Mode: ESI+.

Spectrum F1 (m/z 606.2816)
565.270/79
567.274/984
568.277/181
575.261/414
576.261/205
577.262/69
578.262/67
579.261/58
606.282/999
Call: No formula scored well. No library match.

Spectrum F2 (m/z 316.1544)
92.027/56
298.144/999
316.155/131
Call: Losses from the precursor: H2O to 298.144. Likely formula C18H21NO4 ([M+H]+, ion C18H22NO4+). A better scan would help confirm this. Estimated probability 0.82.
Chance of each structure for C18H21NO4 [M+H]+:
- 0.43 oxycodone, COc1ccc2c3c1OC1C(=O)CCC4(O)C(C2)N(C)CCC314
- 0.04 CC1=CC23CCCN2CC(O)c2cc4c(cc2C3C1O)OCO4
- 0.03 14-Hydroxycodeine, COc1ccc2c3c1OC1C(O)C=CC4(O)C(C2)N(C)CCC314
- 0.50 other

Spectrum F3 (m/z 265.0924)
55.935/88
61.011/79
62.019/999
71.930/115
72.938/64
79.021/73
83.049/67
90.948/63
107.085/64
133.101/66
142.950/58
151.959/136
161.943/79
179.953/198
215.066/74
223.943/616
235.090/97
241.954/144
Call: Fragments with one fitting formula: 83.049 C5H7O+. No formula scored well. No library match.
